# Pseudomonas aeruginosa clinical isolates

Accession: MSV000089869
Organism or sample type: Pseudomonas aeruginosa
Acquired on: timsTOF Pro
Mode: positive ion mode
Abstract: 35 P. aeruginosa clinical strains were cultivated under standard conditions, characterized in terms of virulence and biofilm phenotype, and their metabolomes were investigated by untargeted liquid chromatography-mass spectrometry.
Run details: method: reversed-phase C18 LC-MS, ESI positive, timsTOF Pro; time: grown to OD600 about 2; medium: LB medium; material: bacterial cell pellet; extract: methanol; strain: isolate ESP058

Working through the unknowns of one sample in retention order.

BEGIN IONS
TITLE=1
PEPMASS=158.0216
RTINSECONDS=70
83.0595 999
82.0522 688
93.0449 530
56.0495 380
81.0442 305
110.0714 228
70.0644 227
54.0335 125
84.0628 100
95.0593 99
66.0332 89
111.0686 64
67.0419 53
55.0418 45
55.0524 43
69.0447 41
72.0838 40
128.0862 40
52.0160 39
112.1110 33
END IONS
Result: Composition C4H9KNO3+; not identified further. This ion alone may not settle the call. Much of the strong signal is not assigned to this ion.

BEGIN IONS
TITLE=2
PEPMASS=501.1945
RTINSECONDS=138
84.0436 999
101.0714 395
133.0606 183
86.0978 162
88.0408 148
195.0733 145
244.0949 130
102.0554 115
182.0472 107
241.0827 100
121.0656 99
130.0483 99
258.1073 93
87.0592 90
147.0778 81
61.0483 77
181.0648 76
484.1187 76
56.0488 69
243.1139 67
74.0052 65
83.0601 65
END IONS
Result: Ion C19H29N6O10+, likely [M+H]+ of C19H28N6O10; structure open. This scan alone may not settle the call.
Assigned peaks: 56.0488 C3H6N+; 83.0601 C4H7N2+; 84.0436 C4H6NO+; 101.0714 C4H9N2O+; 102.0554 C4H8NO2+; 121.0656 C8H9O+; 133.0606 C4H9N2O3+; 181.0648 C13H9O+; 195.0733 C4H11N4O5+; 243.1139 C14H15N2O2+
Ranked candidates for C19H28N6O10 [M+H]+: NC(=O)CCC(NC(=O)C(CCC(=O)O)NC(=O)C1CCC(=O)N1)C(=O)NC(CC(N)=O)C(=O)O (in silico), p=0.18; not listed, p=0.82

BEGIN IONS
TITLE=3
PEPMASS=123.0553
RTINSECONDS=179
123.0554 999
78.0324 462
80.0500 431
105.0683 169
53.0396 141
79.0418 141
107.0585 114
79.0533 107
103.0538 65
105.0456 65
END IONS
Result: Ion formula probably C6H7N2O+. The call may need more than this one scan.

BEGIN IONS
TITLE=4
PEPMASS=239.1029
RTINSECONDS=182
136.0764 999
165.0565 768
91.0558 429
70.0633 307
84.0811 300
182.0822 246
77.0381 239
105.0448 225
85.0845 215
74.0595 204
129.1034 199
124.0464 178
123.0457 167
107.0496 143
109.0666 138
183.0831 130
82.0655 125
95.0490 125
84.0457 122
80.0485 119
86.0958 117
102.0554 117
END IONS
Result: Tentatively Gly-Tyr, NCC(=O)NC(Cc1ccc(O)cc1)C(=O)O or a related isomer (C11H14N2O4, [M+H]+).

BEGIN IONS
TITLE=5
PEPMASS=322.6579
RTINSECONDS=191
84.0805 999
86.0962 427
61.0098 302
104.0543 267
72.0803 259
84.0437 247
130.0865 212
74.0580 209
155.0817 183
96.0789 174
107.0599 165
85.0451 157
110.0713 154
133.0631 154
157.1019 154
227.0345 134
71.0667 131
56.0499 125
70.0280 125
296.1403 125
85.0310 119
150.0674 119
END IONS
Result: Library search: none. Formula: undetermined. Low-mass fragments fit 110.0713 C5H8N3+, 107.0599 C6H7N2+, 86.0962 C5H12N+, 84.0805 C5H10N+, 84.0437 C4H6NO+, 72.0803 C4H10N+, 56.0499 C3H6N+. Possible markers: 110.0713 (histidine immonium), 86.0962 (leucine or isoleucine immonium), 84.0805 (lysine or pipecolate immonium).

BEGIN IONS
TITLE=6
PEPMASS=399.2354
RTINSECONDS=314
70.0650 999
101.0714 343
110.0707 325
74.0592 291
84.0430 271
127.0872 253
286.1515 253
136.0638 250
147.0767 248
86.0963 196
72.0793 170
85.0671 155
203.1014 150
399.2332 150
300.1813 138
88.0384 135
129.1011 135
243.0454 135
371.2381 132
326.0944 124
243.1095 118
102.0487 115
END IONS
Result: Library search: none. Formula: undetermined. Low-mass fragments fit 147.0767 C5H11N2O3+, 127.0872 C6H11N2O+, 110.0707 C5H8N3+, 101.0714 C4H9N2O+, 86.0963 C5H12N+, 70.0650 C4H8N+. Possible markers: 110.0707 (histidine immonium), 86.0963 (leucine or isoleucine immonium), 70.0650 (proline immonium).

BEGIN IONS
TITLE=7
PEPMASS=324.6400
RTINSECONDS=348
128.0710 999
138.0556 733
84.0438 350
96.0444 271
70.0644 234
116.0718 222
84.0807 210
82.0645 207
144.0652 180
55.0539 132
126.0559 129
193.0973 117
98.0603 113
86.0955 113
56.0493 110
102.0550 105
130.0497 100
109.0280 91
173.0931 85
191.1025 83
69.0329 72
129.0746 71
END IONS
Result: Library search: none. Formula: undetermined. Low-mass fragments fit 102.0550 C4H8NO2+, 98.0603 C5H8NO+, 96.0444 C5H6NO+, 84.0807 C5H10N+, 84.0438 C4H6NO+, 82.0645 C5H8N+, 56.0493 C3H6N+, 55.0539 C4H7+. Possible markers: 84.0807 (lysine or pipecolate immonium), 84.0438 (glutamate or glutamine fragment).

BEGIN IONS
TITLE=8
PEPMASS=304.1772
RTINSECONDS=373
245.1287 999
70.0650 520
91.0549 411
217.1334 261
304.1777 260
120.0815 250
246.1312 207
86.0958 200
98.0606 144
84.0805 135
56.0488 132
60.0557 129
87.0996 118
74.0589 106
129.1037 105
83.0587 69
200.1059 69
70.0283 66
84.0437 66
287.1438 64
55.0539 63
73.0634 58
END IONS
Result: Tentatively N=C(N)NCCCC1NC(=O)C(Cc2ccccc2)NC1=O or a related isomer (C15H21N5O2, [M+H]+). Likely class: Carboxylic acids and derivatives.
Assigned peaks: 55.0539 C4H7+; 56.0488 C3H6N+; 70.0283 C3H4NO+; 70.0650 C4H8N+; 84.0437 C4H6NO+; 84.0805 C5H10N+; 86.0958 C5H12N+; 91.0549 C7H7+; 98.0606 C5H8NO+; 120.0815 C8H10N+ (C7H12N4O2 lost); 217.1334 C13H17N2O+ (C2H5N3O lost); 245.1287 C14H17N2O2+ (CH5N3 lost); 304.1777 C15H22N5O2+ (precursor)
Ranked candidates for C15H21N5O2 [M+H]+: N=C(N)NCCCC1NC(=O)C(Cc2ccccc2)NC1=O, p=0.51; CC1(CCNC(=N)N)NC(=O)C(Cc2ccccc2)NC1=O (in silico), p=0.03; not listed, p=0.46

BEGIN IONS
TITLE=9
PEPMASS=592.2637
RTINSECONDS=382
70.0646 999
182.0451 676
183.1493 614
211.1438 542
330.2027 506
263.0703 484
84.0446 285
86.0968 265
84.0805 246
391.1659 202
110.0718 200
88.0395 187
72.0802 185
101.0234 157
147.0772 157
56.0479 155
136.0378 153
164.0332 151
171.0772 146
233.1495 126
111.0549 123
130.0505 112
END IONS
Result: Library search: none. Formula: undetermined. Low-mass fragments fit 130.0505 C5H8NO3+, 111.0549 C5H7N2O+, 101.0234 C4H5O3+, 88.0395 C3H6NO2+, 86.0968 C5H12N+, 84.0805 C5H10N+, 84.0446 C4H6NO+, 72.0802 C4H10N+, 70.0646 C4H8N+. Possible markers: 86.0968 (leucine or isoleucine immonium), 84.0805 (lysine or pipecolate immonium), 84.0446 (glutamate or glutamine fragment).

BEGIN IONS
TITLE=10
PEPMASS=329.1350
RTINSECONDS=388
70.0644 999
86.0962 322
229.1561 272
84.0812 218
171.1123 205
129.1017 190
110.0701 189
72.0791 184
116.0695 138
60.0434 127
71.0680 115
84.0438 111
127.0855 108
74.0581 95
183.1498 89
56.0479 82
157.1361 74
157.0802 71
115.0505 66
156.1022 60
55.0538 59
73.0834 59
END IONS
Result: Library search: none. Formula: undetermined. Low-mass fragments fit 156.1022 C8H14NO2+, 115.0505 C4H7N2O2+, 86.0962 C5H12N+, 84.0812 C5H10N+, 84.0438 C4H6NO+, 55.0538 C4H7+. Possible markers: 86.0962 (leucine or isoleucine immonium), 84.0812 (lysine or pipecolate immonium).

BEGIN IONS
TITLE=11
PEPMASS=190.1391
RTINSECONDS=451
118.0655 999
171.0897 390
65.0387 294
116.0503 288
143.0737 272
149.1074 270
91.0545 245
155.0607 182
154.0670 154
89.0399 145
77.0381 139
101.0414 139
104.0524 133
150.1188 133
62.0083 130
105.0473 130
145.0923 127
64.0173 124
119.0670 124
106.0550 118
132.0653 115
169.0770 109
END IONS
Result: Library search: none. Formula: undetermined.

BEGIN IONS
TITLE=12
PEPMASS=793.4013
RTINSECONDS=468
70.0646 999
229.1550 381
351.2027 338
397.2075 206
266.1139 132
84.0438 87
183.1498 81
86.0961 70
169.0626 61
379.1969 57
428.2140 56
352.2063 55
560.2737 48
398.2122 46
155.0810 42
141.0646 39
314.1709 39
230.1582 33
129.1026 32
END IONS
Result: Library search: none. Formula: undetermined. Low-mass fragments fit 86.0961 C5H12N+, 84.0438 C4H6NO+, 70.0646 C4H8N+. Possible markers: 70.0646 (proline immonium).

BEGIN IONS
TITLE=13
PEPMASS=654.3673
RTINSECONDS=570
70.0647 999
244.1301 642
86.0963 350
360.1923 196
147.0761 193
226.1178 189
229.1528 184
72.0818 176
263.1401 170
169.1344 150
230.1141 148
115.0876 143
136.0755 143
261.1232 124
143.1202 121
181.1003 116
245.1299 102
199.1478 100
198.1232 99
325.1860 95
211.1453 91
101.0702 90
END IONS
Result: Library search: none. Formula: undetermined. Low-mass fragments fit 169.1344 C9H17N2O+, 147.0761 C5H11N2O3+, 86.0963 C5H12N+, 70.0647 C4H8N+. Possible markers: 86.0963 (leucine or isoleucine immonium), 70.0647 (proline immonium).

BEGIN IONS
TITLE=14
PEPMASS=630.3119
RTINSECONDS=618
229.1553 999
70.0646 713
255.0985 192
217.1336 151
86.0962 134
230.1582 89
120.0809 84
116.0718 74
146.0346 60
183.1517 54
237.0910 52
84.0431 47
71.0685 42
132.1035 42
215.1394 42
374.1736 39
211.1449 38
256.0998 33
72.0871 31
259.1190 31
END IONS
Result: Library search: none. Formula: undetermined. Low-mass fragments fit 120.0809 C8H10N+, 86.0962 C5H12N+, 70.0646 C4H8N+. Possible markers: 70.0646 (proline immonium).

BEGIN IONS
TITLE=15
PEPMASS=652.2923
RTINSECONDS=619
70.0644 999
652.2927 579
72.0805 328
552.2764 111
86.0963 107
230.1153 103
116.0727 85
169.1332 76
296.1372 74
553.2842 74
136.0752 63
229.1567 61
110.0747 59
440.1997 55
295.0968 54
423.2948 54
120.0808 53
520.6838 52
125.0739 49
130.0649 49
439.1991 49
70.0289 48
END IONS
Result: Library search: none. Formula: undetermined. Low-mass fragments fit 120.0808 C8H10N+, 86.0963 C5H12N+, 72.0805 C4H10N+.

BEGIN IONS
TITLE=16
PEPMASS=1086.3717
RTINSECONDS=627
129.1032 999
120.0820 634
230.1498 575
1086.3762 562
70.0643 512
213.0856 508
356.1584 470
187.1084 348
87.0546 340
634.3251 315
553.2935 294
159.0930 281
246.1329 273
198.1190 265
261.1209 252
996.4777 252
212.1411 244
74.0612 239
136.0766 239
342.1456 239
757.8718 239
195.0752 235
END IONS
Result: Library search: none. Formula: undetermined. Low-mass fragments fit 136.0766 C8H10NO+. Possible markers: 136.0766 (tyrosine immonium).

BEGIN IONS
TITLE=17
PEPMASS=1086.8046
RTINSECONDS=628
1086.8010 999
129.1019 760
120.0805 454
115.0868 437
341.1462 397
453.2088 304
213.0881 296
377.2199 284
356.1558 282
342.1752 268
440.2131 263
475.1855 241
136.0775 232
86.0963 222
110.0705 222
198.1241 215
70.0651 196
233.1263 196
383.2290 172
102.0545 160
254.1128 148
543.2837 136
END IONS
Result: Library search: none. Formula: undetermined. Low-mass fragments fit 120.0805 C8H10N+, 115.0868 C5H11N2O+, 102.0545 C4H8NO2+, 86.0963 C5H12N+, 70.0651 C4H8N+. Possible markers: 120.0805 (phenylalanine immonium), 86.0963 (leucine or isoleucine immonium), 70.0651 (proline immonium).

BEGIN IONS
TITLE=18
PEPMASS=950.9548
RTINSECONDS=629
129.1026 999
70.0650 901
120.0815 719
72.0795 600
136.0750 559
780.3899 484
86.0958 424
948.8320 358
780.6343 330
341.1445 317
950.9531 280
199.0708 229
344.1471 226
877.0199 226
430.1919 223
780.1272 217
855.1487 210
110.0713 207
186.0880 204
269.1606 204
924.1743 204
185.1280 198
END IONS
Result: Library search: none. Formula: undetermined. Low-mass fragments fit 129.1026 C6H13N2O+, 120.0815 C8H10N+, 110.0713 C5H8N3+, 86.0958 C5H12N+, 70.0650 C4H8N+. Possible markers: 120.0815 (phenylalanine immonium), 110.0713 (histidine immonium), 86.0958 (leucine or isoleucine immonium).

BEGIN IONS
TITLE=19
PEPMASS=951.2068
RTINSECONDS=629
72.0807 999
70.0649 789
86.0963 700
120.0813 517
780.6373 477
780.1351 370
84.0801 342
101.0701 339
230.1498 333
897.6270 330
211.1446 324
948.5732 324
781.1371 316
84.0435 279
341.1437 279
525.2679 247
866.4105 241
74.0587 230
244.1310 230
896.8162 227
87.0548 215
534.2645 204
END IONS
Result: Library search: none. Formula: undetermined. Low-mass fragments fit 120.0813 C8H10N+, 87.0548 C3H7N2O+, 86.0963 C5H12N+, 84.0801 C5H10N+, 72.0807 C4H10N+, 70.0649 C4H8N+. Possible markers: 120.0813 (phenylalanine immonium), 86.0963 (leucine or isoleucine immonium), 84.0801 (lysine or pipecolate immonium).

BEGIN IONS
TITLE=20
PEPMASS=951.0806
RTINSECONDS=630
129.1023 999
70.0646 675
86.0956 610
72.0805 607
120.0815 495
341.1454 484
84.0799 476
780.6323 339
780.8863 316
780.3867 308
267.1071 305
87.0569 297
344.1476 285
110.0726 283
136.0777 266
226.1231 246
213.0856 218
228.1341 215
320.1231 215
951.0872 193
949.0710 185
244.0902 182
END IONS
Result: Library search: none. Formula: undetermined. Low-mass fragments fit 129.1023 C6H13N2O+, 120.0815 C8H10N+, 72.0805 C4H10N+, 70.0646 C4H8N+. Possible markers: 120.0815 (phenylalanine immonium), 70.0646 (proline immonium).

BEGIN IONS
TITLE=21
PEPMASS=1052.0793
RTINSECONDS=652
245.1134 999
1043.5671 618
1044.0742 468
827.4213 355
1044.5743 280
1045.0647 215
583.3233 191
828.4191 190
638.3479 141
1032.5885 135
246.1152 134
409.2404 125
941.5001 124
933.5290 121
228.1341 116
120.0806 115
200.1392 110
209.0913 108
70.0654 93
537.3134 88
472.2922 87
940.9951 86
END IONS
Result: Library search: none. Formula: undetermined. Low-mass fragments fit 120.0806 C8H10N+, 70.0654 C4H8N+.

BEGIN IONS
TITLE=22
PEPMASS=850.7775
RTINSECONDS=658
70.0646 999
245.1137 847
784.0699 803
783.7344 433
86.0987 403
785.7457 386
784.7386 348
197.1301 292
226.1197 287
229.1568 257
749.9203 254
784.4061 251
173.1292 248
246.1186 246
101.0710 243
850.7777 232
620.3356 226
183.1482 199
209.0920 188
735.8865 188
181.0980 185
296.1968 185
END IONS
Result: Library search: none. Formula: undetermined. Low-mass fragments fit 101.0710 C4H9N2O+, 70.0646 C4H8N+. Possible markers: 70.0646 (proline immonium).
